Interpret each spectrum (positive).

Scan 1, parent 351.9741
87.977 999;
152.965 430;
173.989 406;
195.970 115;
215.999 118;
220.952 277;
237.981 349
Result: Reads as inorganic or metal-containing ion. RT = 667 s

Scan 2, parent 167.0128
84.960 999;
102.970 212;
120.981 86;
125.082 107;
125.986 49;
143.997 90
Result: Reads as inorganic or metal-containing ion. RT = 449 s

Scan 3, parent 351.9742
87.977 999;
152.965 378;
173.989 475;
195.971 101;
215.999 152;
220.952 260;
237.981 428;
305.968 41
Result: Reads as inorganic or metal-containing ion. RT = 753 s

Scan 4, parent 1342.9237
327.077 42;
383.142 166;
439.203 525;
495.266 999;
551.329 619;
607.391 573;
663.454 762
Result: Ion formula C84H130NO8P2+; adduct and structure open. This ion alone may not settle the call. Some main peaks are unassigned, so the spectrum may be mixed. RT = 706 s

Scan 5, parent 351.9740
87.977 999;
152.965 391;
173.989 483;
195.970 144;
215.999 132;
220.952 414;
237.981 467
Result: Reads as inorganic or metal-containing ion. RT = 656 s

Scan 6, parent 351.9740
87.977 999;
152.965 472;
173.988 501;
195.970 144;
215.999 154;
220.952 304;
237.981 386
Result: Reads as inorganic or metal-containing ion. RT = 673 s

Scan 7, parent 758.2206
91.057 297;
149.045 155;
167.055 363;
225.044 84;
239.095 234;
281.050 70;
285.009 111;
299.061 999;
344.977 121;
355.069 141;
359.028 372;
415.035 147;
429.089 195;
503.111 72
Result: Reads as siloxane background ion. RT = 648 s

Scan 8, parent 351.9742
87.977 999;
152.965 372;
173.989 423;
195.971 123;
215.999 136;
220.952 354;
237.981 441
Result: Reads as inorganic or metal-containing ion. RT = 758 s

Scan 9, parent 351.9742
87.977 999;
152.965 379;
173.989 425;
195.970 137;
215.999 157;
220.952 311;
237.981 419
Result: Reads as inorganic or metal-containing ion. RT = 732 s

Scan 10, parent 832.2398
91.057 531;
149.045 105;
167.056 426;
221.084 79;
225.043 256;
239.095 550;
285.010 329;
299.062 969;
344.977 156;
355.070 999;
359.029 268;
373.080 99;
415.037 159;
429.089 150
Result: Reads as siloxane background ion. RT = 614 s

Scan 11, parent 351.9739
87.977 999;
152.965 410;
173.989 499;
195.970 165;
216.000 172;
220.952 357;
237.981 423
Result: Reads as inorganic or metal-containing ion. RT = 706 s

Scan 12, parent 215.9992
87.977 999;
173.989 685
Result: Reads as inorganic or metal-containing ion. RT = 634 s

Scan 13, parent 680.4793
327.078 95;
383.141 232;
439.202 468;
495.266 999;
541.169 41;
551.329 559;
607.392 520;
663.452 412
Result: [M+NH4]+ of C42H63O4P, probably Tris(2,4-di-tert-butylphenyl)phosphate, CC(C)(C)c1ccc(OP(=O)(Oc2ccc(C(C)(C)C)cc2C(C)(C)C)Oc2ccc(C(C)(C)C)cc2C(C)(C)C)c(C(C)(C)C)c1. RT = 703 s.
Candidates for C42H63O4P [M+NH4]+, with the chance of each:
- 84% Tris(2,4-di-tert-butylphenyl)phosphate, CC(C)(C)c1ccc(OP(=O)(Oc2ccc(C(C)(C)C)cc2C(C)(C)C)Oc2ccc(C(C)(C)C)cc2C(C)(C)C)c(C(C)(C)C)c1
- 16% none of these
Peak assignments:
- 663.452 = C42H64O4P+ loss of NH3
- 607.392 = C38H56O4P+ loss of C4H11N
- 551.329 = C34H48O4P+
- 495.266 = C30H40O4P+
- 439.202 = C26H32O4P+
- 383.141 = C22H24O4P+
- 327.078 = C18H16O4P+

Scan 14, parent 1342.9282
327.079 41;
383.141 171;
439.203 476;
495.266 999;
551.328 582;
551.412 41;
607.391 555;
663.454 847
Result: Ion formula C84H130NO8P2+; adduct and structure open. This ion alone may not settle the call. Some main peaks are unassigned, so the spectrum may be mixed. RT = 708 s

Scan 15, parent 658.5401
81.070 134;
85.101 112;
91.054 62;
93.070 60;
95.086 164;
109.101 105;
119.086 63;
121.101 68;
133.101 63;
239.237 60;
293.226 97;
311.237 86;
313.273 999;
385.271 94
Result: Tentative composition C41H72NO5+. RT = 700 s.
Peak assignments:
- 313.273 = C19H37O3+
- 311.237 = C22H31O+
- 293.226 = C22H29+
- 239.237 = C16H31O+
- 133.101 = C10H13+
- 121.101 = C9H13+
- 119.086 = C9H11+
- 109.101 = C8H13+
- 95.086 = C7H11+
- 93.070 = C7H9+
- 91.054 = C7H7+
- 85.101 = C6H13+
- 81.070 = C6H9+

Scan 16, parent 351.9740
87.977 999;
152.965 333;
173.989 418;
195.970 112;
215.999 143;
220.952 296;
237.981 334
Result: Reads as inorganic or metal-containing ion. RT = 684 s

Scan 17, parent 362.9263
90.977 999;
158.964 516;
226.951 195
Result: Reads as inorganic or metal-containing ion. RT = 756 s

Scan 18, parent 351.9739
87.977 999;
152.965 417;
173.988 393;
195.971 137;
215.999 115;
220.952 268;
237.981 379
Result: Reads as inorganic or metal-containing ion. RT = 650 s

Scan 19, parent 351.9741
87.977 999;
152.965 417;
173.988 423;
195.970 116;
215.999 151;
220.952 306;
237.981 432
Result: Reads as inorganic or metal-containing ion. RT = 737 s

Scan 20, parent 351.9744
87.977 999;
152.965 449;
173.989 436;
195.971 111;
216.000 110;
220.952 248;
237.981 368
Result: Reads as inorganic or metal-containing ion. RT = 694 s

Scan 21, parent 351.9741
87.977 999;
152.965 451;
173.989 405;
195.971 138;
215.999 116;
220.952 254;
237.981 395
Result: Reads as inorganic or metal-containing ion. RT = 748 s

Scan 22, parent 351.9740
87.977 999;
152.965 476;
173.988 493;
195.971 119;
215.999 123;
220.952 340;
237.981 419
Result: Reads as inorganic or metal-containing ion. RT = 721 s

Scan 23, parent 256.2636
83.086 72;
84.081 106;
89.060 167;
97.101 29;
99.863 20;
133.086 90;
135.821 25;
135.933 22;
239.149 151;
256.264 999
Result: Tentative composition C16H34NO+. RT = 488 s

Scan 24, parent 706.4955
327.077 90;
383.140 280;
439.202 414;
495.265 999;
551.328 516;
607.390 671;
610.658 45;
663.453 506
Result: Candidate ion formulas, none certain: C44H69NO4P+ 0.12. RT = 710 s

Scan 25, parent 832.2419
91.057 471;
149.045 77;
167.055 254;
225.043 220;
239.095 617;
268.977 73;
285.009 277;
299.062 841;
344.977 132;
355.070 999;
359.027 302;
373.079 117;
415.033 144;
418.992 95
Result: Reads as siloxane background ion. RT = 609 s

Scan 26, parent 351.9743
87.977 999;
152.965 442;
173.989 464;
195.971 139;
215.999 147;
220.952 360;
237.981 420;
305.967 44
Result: Reads as inorganic or metal-containing ion. RT = 716 s

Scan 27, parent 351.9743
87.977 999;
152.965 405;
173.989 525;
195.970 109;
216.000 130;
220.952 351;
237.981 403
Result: Reads as inorganic or metal-containing ion. RT = 689 s

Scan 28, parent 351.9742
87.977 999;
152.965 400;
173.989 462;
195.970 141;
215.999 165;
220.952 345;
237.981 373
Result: Reads as inorganic or metal-containing ion. RT = 727 s

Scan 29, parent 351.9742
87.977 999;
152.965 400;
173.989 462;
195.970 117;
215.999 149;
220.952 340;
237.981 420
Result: Reads as inorganic or metal-containing ion. RT = 711 s

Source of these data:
Organism or sample type: Tunicata
Mass spectrometer: 6545 Q-TOF LC/MS
Preparation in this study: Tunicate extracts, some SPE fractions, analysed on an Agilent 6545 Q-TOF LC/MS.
Material: tunicate
Method: Agilent 6545 Q-TOF LC/MS
Study: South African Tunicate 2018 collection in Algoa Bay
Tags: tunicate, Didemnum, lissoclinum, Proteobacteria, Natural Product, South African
